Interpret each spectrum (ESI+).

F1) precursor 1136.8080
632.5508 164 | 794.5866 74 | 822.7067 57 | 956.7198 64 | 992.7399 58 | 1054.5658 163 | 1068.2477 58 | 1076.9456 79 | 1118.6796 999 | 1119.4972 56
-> Best ion formula, uncertain: C60H114NO18+. A better scan would help confirm this. Some main peaks are unassigned, so the spectrum may be mixed. Retention time: 1436 s.

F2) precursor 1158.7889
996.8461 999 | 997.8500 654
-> Best ion formula, uncertain: C60H113NNaO18+. This ion alone may not settle the call. Retention time: 1437 s.

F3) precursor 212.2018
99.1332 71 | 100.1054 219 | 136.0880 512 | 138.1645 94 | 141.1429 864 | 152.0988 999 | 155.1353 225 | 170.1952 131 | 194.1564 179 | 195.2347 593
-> Best ion formula, uncertain: C13H26NO+. Some main peaks are unassigned, so the spectrum may be mixed. Retention time: 1437 s.

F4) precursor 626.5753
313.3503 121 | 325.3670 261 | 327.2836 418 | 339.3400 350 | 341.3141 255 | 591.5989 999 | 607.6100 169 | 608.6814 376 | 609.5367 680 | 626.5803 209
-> Best ion formula, uncertain: C38H76NO5+. A better scan would help confirm this. Some main peaks are unassigned, so the spectrum may be mixed. Retention time: 1442 s.

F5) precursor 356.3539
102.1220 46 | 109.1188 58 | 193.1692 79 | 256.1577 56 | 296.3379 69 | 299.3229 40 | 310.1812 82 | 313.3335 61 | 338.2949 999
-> Best ion formula, uncertain: C22H46NO2+. Some main peaks are unassigned, so the spectrum may be mixed. Retention time: 1444 s.

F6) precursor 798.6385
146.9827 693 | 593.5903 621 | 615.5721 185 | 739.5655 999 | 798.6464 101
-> Likely the lipid PC O-36:0 (C44H90NO7P, [M+Na]+). Retention time: 1445 s.
Fragment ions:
798.6464 C44H90NNaO7P+ (precursor)
739.5655 C41H81NaO7P+ (C3H9N lost)
615.5721 C39H76NaO3+
593.5903 C39H77O3+
146.9827 C2H5NaO4P+

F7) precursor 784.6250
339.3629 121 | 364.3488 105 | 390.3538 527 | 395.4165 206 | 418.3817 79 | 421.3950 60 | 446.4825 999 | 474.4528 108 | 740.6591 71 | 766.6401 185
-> Best ion formula, uncertain: C45H87NO7P+. Retention time: 1448 s.

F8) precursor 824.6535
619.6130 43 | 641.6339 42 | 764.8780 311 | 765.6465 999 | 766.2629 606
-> Likely the lipid PC O-38:1 (C46H92NO7P, [M+Na]+). This ion alone may not settle the call. Retention time: 1450 s.
Fragment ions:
765.6465 C46H88NO5P+•

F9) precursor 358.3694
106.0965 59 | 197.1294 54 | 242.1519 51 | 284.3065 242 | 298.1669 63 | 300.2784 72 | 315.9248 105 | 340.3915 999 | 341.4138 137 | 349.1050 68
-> Best ion formula, uncertain: C22H48NO2+. Retention time: 1450 s.

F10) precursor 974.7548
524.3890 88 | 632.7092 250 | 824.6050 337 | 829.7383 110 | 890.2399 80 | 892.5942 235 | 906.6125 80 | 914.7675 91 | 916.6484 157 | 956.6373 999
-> Best ion formula, uncertain: C54H104NO13+. A better scan would help confirm this. Retention time: 1453 s.

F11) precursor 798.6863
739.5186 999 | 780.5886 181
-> Best ion formula, uncertain: C47H92NO8+. A better scan would help confirm this. Some main peaks are unassigned, so the spectrum may be mixed. Retention time: 1455 s.

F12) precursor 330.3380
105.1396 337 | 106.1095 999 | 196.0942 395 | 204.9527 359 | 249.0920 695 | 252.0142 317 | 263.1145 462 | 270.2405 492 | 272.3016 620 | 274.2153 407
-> Best ion formula, uncertain: C20H44NO2+. Some main peaks are unassigned, so the spectrum may be mixed. Retention time: 1457 s.

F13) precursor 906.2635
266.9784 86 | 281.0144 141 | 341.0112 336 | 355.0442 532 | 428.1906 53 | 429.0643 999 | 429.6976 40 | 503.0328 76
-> Reads as siloxane background ion. A better scan would help confirm this. Retention time: 1461 s.

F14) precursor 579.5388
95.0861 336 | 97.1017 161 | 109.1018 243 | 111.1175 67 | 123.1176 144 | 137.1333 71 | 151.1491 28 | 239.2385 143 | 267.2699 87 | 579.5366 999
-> Best ion formula, uncertain: C37H71O4+. Retention time: 1463 s.
Fragment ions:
579.5366 C37H71O4+ (precursor)
267.2699 C18H35O+
239.2385 C16H31O+
151.1491 C11H19+
137.1333 C10H17+
123.1176 C9H15+
111.1175 C8H15+
109.1018 C8H13+
97.1017 C7H13+
95.0861 C7H11+

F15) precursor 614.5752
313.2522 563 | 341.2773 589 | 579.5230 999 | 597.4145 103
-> Best ion formula, uncertain: C37H76NO5+. A better scan would help confirm this. Retention time: 1464 s.

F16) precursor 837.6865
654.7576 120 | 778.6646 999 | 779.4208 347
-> C47H95N2NaO6P+; most likely C47H95N2O6P as [M+Na]+. No structure assigned. A better scan would help confirm this. Retention time: 1467 s.

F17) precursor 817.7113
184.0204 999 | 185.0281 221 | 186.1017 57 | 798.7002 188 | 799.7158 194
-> Best ion formula, uncertain: C47H96N2O6P+. What was isolated is the M+2 isotope of that ion. Retention time: 1468 s.

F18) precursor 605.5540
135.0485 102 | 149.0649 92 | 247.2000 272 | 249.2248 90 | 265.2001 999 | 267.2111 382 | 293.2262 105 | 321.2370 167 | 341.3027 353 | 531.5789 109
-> Best ion formula, uncertain: C39H73O4+. Retention time: 1468 s.

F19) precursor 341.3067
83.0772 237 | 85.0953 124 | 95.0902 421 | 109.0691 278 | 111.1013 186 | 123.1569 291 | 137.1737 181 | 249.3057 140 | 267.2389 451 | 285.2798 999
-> C21H41O3+; most likely C21H40O3 as [M+H]+. No structure assigned. Some main peaks are unassigned, so the spectrum may be mixed. Retention time: 1469 s.

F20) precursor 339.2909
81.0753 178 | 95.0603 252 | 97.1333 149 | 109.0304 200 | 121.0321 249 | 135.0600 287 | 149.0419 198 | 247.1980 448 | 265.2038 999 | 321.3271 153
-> Best ion formula, uncertain: C21H39O3+. A better scan would help confirm this. Some main peaks are unassigned, so the spectrum may be mixed. Retention time: 1470 s.

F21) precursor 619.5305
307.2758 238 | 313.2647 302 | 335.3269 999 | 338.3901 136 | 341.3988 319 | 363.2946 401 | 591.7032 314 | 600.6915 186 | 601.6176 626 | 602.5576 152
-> Best ion formula, uncertain: C37H72NaO5+. This ion alone may not settle the call. Retention time: 1473 s.

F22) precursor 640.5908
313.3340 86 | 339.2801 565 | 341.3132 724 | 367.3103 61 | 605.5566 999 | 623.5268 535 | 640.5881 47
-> The ion is C39H78NO5+. Retention time: 1474 s.

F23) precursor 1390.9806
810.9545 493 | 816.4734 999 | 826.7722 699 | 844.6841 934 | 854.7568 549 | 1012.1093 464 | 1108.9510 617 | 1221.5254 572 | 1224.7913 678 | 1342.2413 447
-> Best ion formula, uncertain: C75H142NO17P2+. A better scan would help confirm this. Some main peaks are unassigned, so the spectrum may be mixed. Retention time: 1474 s.

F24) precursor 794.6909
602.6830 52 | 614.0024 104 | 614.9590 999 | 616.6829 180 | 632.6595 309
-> Best ion formula, uncertain: C48H92NO7+. A better scan would help confirm this. Some main peaks are unassigned, so the spectrum may be mixed. Retention time: 1477 s.

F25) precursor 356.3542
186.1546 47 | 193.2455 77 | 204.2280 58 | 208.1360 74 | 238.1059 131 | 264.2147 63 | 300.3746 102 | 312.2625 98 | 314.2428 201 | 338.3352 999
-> Best ion formula, uncertain: C22H46NO2+. Some main peaks are unassigned, so the spectrum may be mixed. Retention time: 1480 s.

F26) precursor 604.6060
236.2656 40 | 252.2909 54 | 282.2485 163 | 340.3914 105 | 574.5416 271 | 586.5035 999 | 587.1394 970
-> The ion is C40H78NO2+. A better scan would help confirm this. Some main peaks are unassigned, so the spectrum may be mixed. Retention time: 1481 s.

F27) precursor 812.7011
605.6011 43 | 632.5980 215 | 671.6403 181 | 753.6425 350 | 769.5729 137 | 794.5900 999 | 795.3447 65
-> Best ion formula, uncertain: C48H94NO8+. Some main peaks are unassigned, so the spectrum may be mixed. Retention time: 1484 s.

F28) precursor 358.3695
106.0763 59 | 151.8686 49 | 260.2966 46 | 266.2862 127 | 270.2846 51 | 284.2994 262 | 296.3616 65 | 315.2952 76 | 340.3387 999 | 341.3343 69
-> Best ion formula, uncertain: C22H48NO2+. Some main peaks are unassigned, so the spectrum may be mixed. Retention time: 1485 s.

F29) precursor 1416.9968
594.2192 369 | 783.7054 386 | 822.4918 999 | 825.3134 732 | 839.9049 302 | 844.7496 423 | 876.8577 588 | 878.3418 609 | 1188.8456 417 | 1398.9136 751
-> Best ion formula, uncertain: C77H144NO17P2+. Retention time: 1485 s.

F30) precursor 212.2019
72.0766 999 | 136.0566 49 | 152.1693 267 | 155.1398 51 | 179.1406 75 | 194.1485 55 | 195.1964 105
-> The ion is C13H26NO+. A better scan would help confirm this. Some main peaks are unassigned, so the spectrum may be mixed. Retention time: 1486 s.

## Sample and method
Organism: Homo sapiens
Instrument: LTQ Orbitrap Velos
Preparation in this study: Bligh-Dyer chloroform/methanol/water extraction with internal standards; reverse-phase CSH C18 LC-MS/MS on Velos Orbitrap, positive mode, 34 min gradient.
Time: 48 h
Material: cells
Treatment: viral protein NSP8 plasmid
Strain: HEK293T
Title: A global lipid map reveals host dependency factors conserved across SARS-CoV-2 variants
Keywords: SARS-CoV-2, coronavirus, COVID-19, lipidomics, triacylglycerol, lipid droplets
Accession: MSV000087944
